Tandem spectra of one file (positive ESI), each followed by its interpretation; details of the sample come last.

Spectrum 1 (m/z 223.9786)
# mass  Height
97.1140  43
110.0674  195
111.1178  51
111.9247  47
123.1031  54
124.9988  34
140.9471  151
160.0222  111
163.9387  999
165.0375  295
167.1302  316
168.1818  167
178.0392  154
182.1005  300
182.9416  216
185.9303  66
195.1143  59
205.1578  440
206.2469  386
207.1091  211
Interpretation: Reads as inorganic or metal-containing ion. A better scan would help confirm this. Confidence 0.78. RT 86.2 min.

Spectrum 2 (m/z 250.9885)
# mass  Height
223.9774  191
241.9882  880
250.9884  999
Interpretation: Reads as inorganic or metal-containing ion. Confidence 0.80. RT 86.4 min.

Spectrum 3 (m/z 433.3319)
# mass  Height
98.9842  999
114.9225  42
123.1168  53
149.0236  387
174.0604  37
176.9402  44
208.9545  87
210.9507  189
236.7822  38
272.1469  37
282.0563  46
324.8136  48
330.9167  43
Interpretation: Tentative composition C27H45O4+. Much of the strong signal is not assigned to this ion. RT 86.5 min.

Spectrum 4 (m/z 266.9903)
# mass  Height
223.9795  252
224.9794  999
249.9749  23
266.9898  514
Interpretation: Reads as inorganic or metal-containing ion. Confidence 0.80. RT 86.7 min.

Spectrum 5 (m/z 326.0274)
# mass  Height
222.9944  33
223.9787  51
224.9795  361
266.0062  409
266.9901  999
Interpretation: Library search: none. Ranked ion formulas (unconfirmed): C12H12N3O4S2+, score 0.69; C14H7F3NO5+, score 0.30. Top candidate: [M+H]+ of C12H11N3O4S2. If C12H12N3O4S2+: main product ions: 266.9901 C10H7N2O3S2+, 266.0062 C10H8N3O2S2+, 224.9795 C8H5N2O2S2+. Neutral losses: C2H4O2 to 266.0062. RT 87.2 min.

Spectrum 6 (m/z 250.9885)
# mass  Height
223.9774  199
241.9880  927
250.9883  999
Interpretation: Reads as inorganic or metal-containing ion. Confidence 0.80. RT 87.4 min.

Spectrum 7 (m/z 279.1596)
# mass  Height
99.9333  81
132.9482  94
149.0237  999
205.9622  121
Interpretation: Ion C16H23O4+, likely [M+H]+ of C16H22O4; structure open. Class: Benzene and substituted derivatives. Confidence 0.78. RT 87.6 min.
Chance of each structure for C16H22O4 [M+H]+: Diisobutyl phthalate, CC(C)COC(=O)c1ccccc1C(=O)OCC(C)C 0.30; Dibutyl phthalate, CCCCOC(=O)c1ccccc1C(=O)OCCCC 0.08; Octyl hydrogen phthalate, CCCCCCCCOC(=O)c1ccccc1C(=O)O 0.07; none of these 0.55

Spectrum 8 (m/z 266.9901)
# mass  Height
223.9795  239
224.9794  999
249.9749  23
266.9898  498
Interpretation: Reads as inorganic or metal-containing ion. Confidence 0.80. RT 87.7 min.

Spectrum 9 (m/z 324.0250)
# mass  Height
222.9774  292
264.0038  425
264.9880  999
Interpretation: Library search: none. Ranked ion formulas (unconfirmed): C11H12NNaO7P+, score 0.31; C6H16NO10P2+, score 0.09. Neutral losses: C2H4O2 to 264.0038. RT 87.9 min.

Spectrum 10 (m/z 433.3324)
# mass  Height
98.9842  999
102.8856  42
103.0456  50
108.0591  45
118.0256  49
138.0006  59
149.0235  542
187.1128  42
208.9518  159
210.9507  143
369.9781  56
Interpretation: Tentative composition C27H45O4+. Much of the strong signal is not assigned to this ion. RT 88.1 min.

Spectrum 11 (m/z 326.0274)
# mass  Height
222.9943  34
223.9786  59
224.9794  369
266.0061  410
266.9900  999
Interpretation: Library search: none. Ranked ion formulas (unconfirmed): C12H12N3O4S2+, score 0.61. Top candidate: [M+H]+ of C12H11N3O4S2. Neutral losses: C2H4O2 to 266.0061. RT 88.2 min.

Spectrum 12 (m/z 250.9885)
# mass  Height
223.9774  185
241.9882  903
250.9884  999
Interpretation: Reads as inorganic or metal-containing ion. Confidence 0.80. RT 88.5 min.

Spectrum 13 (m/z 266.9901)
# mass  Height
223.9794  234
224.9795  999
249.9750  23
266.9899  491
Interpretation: Reads as inorganic or metal-containing ion. Confidence 0.80. RT 88.7 min.

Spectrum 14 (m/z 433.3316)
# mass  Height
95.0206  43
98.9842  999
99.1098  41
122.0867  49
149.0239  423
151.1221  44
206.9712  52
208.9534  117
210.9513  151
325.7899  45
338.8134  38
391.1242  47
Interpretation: Tentative composition C27H45O4+. A better scan would help confirm this. Much of the strong signal is not assigned to this ion. RT 89.1 min.

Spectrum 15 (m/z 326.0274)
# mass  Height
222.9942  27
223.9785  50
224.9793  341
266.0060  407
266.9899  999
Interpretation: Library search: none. Ranked ion formulas (unconfirmed): C12H12N3O4S2+, score 0.51. Top candidate: [M+H]+ of C12H11N3O4S2. Neutral losses: C2H4O2 to 266.0060. RT 89.3 min.

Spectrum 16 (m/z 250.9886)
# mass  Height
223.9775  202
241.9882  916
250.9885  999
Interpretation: Reads as inorganic or metal-containing ion. Confidence 0.80. RT 89.5 min.

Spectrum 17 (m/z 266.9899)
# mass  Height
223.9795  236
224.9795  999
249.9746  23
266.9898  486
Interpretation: Reads as inorganic or metal-containing ion. Confidence 0.80. RT 89.8 min.

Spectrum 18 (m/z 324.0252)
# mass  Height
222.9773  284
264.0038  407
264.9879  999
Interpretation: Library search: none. Ranked ion formulas (unconfirmed): C8H16KNO8P+, score 0.40. Neutral losses: C2H4O2 to 264.0038. RT 90.0 min.

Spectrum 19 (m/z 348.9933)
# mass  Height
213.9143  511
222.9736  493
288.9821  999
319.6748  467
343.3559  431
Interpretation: Reads as inorganic or metal-containing ion. Confidence 0.65. RT 90.0 min.

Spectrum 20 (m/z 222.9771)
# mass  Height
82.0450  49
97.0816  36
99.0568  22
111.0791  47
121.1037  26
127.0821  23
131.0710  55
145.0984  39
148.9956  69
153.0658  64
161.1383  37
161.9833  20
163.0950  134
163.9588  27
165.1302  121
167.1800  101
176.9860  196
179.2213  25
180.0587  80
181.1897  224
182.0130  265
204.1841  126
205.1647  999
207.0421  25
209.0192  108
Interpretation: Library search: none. Formula: undetermined. RT 90.1 min.

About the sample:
Sample origin: Homo sapiens
Instrument: LTQ Orbitrap Velos
Sample: treatment: mock infection (no virus); method: lipidomics LC-MS/MS, positive mode, HSS T3, LTQ Orbitrap Velos; material: primary lung fibroblasts; time: 36 h
Dataset: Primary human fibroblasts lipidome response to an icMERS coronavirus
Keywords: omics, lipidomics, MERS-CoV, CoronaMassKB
